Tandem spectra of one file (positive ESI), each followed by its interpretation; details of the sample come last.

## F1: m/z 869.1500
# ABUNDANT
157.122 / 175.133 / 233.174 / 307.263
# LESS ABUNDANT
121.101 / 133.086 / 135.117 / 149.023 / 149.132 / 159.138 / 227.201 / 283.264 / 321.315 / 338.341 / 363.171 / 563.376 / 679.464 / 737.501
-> Fragments with one fitting formula: 149.132 C11H17+, 135.117 C10H15+, 121.101 C9H13+. tR 2927 s.

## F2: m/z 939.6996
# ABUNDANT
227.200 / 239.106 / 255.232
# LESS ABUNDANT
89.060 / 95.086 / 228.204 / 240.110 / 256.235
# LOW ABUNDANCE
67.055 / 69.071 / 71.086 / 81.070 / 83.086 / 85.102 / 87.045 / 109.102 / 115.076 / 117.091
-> Fragments with one fitting formula: 95.086 C7H11+, 89.060 C4H9O2+. tR 2927 s.

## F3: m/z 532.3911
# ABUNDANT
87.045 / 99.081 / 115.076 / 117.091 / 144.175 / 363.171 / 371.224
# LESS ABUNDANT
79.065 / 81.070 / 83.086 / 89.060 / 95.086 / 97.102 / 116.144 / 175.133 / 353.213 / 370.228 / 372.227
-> Fragments with one fitting formula: 144.175 C9H22N+, 117.091 C6H13O2+, 116.144 C7H18N+, 115.076 C6H11O2+, 99.081 C6H11O+, 97.102 C7H13+, 95.086 C7H11+, 89.060 C4H9O2+, 87.045 C4H7O2+, 83.086 C6H11+, 81.070 C6H9+. tR 2928 s.

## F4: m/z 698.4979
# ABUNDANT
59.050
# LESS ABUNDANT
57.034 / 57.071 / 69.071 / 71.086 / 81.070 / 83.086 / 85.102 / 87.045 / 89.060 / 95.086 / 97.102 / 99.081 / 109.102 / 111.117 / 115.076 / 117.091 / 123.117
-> Fragments with one fitting formula: 123.117 C9H15+, 117.091 C6H13O2+, 115.076 C6H11O2+, 111.117 C8H15+, 109.102 C8H13+, 99.081 C6H11O+, 97.102 C7H13+, 95.086 C7H11+, 89.060 C4H9O2+, 87.045 C4H7O2+, 85.102 C6H13+, 83.086 C6H11+, 81.070 C6H9+, 71.086 C5H11+, 69.071 C5H9+, 59.050 C3H7O+, 57.071 C4H9+, 57.034 C3H5O+. tR 2929 s.

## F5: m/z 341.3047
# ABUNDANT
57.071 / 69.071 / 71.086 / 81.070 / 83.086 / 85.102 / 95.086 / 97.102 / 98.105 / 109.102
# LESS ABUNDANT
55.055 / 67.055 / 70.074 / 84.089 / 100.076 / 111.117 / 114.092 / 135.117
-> Fragments with one fitting formula: 135.117 C10H15+, 114.092 C6H12NO+, 111.117 C8H15+, 109.102 C8H13+, 100.076 C5H10NO+, 97.102 C7H13+, 95.086 C7H11+, 85.102 C6H13+, 83.086 C6H11+, 81.070 C6H9+, 71.086 C5H11+, 69.071 C5H9+, 67.055 C5H7+, 57.071 C4H9+, 55.055 C4H7+. tR 2927 s.

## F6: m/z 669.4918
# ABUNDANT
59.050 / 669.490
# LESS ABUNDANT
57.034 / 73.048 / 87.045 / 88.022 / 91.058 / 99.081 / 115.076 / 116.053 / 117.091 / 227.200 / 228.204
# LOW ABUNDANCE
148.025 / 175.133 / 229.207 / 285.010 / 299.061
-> Fragments with one fitting formula: 115.076 C6H11O2+, 99.081 C6H11O+, 87.045 C4H7O2+, 59.050 C3H7O+, 57.034 C3H5O+. tR 2927 s.

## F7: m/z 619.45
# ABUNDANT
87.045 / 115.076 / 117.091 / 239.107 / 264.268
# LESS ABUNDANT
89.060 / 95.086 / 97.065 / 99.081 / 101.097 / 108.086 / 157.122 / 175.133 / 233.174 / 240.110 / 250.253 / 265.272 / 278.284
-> Fragments with one fitting formula: 117.091 C6H13O2+, 115.076 C6H11O2+, 101.097 C6H13O+, 99.081 C6H11O+, 97.065 C6H9O+, 95.086 C7H11+, 89.060 C4H9O2+, 87.045 C4H7O2+. tR 2928 s.

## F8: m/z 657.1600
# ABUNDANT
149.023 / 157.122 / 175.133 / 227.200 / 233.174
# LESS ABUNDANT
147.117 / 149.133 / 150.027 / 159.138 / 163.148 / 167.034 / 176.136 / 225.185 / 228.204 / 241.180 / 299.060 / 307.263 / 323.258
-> Fragments with one fitting formula: 149.133 C11H17+, 147.117 C11H15+. tR 2926 s.

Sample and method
Source: Theonella swinhoei
MS platform: Q Exactive
Preparation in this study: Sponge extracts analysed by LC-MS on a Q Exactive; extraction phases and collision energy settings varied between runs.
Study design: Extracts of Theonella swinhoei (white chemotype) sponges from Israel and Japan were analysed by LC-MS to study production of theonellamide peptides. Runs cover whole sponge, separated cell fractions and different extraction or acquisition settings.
Study: Theonella swinhoei (white chemotype)
